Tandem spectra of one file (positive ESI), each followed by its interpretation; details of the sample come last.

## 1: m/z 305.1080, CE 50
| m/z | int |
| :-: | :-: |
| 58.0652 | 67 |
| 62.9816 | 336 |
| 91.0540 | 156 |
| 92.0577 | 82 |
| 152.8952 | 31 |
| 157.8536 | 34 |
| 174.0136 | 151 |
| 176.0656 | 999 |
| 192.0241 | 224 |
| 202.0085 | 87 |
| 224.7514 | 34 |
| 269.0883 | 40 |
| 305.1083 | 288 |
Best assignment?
Losses from the precursor: C5H7NO3 to 176.0656. Fragments with one fitting formula: 91.0540 C7H7+, 58.0652 C3H8N+. Possible markers: 91.0540 (benzyl or tropylium). Retention time: 8.5 min.

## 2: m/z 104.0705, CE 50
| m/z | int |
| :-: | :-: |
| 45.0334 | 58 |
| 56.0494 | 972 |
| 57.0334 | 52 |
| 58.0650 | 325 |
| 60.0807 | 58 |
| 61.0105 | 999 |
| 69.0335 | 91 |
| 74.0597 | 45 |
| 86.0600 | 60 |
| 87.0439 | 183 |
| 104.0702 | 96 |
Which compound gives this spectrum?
Likely formula C4H9NO2 ([M+H]+, ion C4H10NO2+). Retention time: 8.5 min.
Structure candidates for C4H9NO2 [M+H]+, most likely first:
(3-aminooxetan-3-yl)methanol, NC1(CO)COC1 (0.11)
not listed (0.89)

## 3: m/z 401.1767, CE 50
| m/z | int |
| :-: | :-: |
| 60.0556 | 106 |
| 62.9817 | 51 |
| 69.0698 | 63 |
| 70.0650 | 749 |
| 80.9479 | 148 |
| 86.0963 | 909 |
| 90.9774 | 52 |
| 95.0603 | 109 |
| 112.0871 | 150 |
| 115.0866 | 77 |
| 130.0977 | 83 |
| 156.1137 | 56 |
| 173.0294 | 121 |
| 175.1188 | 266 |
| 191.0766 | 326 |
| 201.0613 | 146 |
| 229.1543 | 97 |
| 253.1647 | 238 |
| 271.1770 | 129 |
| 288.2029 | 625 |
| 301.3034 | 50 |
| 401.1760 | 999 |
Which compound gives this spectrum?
Fragments with one fitting formula: 130.0977 C5H12N3O+, 115.0866 C5H11N2O+, 112.0871 C5H10N3+, 95.0603 C5H7N2+, 86.0963 C5H12N+, 70.0650 C4H8N+, 69.0698 C5H9+. Possible markers: 86.0963 (leucine or isoleucine immonium), 70.0650 (proline immonium). The spectrum may be mixed. Retention time: 8.5 min.

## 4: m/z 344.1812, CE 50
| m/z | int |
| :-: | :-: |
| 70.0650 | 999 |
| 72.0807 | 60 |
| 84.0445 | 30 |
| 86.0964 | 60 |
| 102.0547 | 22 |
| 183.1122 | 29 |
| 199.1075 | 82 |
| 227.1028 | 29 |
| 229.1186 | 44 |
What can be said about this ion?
Assigned ions: 229.1186 C10H17N2O4+, 199.1075 C9H15N2O3+, 86.0964 C5H12N+, 72.0807 C4H10N+, 70.0650 C4H8N+. [M+H]+ of C15H25N3O6; a weak lead is Pro-Glu-Val, CC(C)C(NC(=O)C(CCC(=O)O)NC(=O)C1CCCN1)C(=O)O or something close to it. Retention time: 8.5 min.
Structure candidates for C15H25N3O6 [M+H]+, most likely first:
Pro-Glu-Val, CC(C)C(NC(=O)C(CCC(=O)O)NC(=O)C1CCCN1)C(=O)O (0.59)
not listed (0.41)

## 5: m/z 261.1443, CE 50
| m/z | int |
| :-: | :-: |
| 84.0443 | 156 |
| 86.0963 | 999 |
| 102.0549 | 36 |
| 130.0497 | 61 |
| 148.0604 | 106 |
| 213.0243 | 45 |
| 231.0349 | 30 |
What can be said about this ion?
[M+H]+ of C11H20N2O5; probably Leu-Glu, CC(C)CC(N)C(=O)NC(CCC(=O)O)C(=O)O or a near isomer. Class: Carboxylic acids and derivatives. Retention time: 8.5 min.
Structure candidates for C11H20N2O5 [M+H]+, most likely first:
Leu-Glu, CC(C)CC(N)C(=O)NC(CCC(=O)O)C(=O)O (0.88)
not listed (0.12)

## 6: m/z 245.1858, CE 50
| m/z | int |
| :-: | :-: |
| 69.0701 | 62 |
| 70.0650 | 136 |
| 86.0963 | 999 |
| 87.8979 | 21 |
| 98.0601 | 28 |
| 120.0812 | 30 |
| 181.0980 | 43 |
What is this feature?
Peaks explained: 86.0963 C5H12N+, 70.0650 C4H8N+. [M+H]+ of C12H24N2O3; a weak lead is H-Leu-Ile-OH, CCC(C)C(NC(=O)C(N)CC(C)C)C(=O)O or something close to it. Retention time: 8.5 min.

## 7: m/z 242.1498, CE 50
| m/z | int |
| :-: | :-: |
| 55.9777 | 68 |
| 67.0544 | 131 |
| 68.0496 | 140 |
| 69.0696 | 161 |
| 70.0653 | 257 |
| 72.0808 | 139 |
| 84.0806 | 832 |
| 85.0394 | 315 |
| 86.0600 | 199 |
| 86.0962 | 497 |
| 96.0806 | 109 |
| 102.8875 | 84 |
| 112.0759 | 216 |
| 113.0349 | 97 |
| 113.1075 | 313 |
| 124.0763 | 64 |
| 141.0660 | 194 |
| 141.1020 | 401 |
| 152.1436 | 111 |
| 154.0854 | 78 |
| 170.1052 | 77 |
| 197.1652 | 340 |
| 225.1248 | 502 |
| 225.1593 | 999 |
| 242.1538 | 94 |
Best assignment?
Fragment formulas: 86.0962 C5H12N+, 84.0806 C5H10N+. Ion formula probably C11H20N3O3+. The spectrum may be mixed. Retention time: 8.5 min.

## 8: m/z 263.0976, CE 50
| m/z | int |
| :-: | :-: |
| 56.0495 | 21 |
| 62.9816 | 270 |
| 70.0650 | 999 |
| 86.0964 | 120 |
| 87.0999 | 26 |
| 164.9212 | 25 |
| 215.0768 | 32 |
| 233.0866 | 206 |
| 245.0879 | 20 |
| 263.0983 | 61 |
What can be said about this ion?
Candidate ion formulas, none certain: C8H15N4O6+ 0.13. Losses from the precursor: CH2O to 233.0866. Fragments with one fitting formula: 70.0650 C4H8N+. Possible markers: 70.0650 (proline immonium). Retention time: 8.5 min.

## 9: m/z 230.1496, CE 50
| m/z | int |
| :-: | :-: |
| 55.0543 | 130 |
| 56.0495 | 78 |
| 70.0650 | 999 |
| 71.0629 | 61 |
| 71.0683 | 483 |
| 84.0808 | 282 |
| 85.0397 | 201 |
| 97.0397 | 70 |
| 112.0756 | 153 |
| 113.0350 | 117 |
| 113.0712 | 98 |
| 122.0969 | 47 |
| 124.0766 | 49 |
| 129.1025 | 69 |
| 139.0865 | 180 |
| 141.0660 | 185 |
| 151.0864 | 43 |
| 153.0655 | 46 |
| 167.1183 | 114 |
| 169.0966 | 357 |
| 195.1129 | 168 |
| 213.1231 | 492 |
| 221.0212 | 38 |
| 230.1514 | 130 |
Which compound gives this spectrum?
Ion formula probably C10H20N3O3+. Retention time: 8.5 min.

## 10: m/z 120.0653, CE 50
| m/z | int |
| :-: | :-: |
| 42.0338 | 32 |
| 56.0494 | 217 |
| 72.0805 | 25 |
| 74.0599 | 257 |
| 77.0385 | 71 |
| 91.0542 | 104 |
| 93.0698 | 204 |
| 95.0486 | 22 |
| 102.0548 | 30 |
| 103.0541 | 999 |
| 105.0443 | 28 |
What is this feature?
Fragments: 74.0599 C3H8NO+, 56.0494 C3H6N+. The ion is C4H10NO3+. The spectrum may be mixed. Retention time: 8.5 min.

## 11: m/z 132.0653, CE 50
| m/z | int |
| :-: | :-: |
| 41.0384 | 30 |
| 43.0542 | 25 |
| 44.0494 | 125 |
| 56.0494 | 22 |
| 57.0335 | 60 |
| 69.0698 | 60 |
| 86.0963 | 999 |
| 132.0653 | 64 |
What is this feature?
The ion is C5H10NO3+. Some main peaks are unassigned, so the spectrum may be mixed. The spectrum may be mixed. Retention time: 8.5 min.

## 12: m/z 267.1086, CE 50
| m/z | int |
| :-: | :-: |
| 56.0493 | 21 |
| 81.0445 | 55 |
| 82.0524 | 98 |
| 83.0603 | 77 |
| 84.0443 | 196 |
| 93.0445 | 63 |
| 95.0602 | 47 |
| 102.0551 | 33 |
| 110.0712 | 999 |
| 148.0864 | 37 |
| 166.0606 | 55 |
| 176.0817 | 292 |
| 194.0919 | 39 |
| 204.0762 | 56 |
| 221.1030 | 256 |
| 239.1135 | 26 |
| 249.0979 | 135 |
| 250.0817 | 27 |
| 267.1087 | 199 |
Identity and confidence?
[M+H]+ of C11H14N4O4; a weak lead is O=C1CCC(C(=O)NC(Cc2cnc[nH]2)C(=O)O)N1 or something close to it. Retention time: 8.5 min.
Structure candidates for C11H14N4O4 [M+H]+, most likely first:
O=C1CCC(C(=O)NC(Cc2cnc[nH]2)C(=O)O)N1 (0.36)
not listed (0.64)

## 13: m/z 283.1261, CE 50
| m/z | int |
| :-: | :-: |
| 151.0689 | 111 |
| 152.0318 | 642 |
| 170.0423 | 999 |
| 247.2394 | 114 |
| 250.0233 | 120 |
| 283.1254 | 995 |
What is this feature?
Ion formula probably C11H20N2NaO5+. Retention time: 8.5 min.

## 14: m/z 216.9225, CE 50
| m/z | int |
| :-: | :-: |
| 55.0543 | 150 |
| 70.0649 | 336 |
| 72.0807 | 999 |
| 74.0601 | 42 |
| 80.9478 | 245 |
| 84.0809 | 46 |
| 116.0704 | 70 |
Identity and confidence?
Probably not a sample metabolite as such: salt cluster ion, C2O2ClF3Na3+. A better scan would help confirm this. Retention time: 8.5 min.

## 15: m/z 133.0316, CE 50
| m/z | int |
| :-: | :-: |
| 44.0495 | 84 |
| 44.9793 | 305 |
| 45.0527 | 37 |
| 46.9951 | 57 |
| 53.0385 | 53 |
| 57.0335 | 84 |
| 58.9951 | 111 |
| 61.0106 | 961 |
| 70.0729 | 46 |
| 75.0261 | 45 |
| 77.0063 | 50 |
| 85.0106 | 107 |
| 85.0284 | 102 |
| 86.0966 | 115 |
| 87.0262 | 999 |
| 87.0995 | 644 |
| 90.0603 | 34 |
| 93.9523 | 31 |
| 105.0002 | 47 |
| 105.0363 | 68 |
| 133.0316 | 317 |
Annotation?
Losses from the precursor: CH2O2 to 87.0262. Fragments with one fitting formula: 85.0284 C4H5O2+, 57.0335 C3H5O+, 53.0385 C4H5+. The spectrum may be mixed. Retention time: 8.5 min.

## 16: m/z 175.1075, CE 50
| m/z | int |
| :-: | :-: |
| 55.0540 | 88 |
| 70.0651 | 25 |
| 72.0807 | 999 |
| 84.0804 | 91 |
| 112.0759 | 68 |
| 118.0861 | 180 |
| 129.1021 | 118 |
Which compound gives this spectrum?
[M+H]+ of C7H14N2O3; a weak lead is Gly-Val, CC(C)C(NC(=O)CN)C(=O)O or something close to it. Retention time: 8.6 min.
Structure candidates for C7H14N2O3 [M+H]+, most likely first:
Gly-Val, CC(C)C(NC(=O)CN)C(=O)O (0.57)
Glycylnorvaline, CCCC(NC(=O)CN)C(=O)O (0.04)
not listed (0.39)

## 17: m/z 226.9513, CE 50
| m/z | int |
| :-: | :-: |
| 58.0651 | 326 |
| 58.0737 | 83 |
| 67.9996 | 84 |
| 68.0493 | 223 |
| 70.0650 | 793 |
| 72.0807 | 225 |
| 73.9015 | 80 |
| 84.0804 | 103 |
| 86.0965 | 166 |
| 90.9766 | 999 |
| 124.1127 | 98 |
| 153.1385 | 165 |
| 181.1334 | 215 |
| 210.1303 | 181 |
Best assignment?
Probably not a sample metabolite as such: salt cluster ion, C3H3O6Na4+. A better scan would help confirm this. Retention time: 8.6 min.

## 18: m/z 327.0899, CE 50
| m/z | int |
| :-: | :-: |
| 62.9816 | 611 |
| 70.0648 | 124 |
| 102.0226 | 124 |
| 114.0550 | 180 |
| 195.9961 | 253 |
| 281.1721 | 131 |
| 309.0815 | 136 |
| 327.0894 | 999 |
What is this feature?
Fragments with one fitting formula: 114.0550 C5H8NO2+, 70.0648 C4H8N+. Possible markers: 70.0648 (proline immonium). Retention time: 8.6 min.

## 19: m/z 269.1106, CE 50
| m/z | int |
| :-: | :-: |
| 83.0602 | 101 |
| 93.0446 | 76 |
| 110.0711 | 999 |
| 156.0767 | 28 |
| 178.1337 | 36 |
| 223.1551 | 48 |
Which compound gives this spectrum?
The ion is C10H18N2NaO5+. This ion alone may not settle the call. The spectrum may be mixed. Retention time: 8.6 min.

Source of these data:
Organism: Escherichia coli
Instrument: Thermo Orbitrap Exploris 240
Sample metadata: material: culture supernatant; dose: 4x MIC; time: 2 h; strain: clinical isolate
Data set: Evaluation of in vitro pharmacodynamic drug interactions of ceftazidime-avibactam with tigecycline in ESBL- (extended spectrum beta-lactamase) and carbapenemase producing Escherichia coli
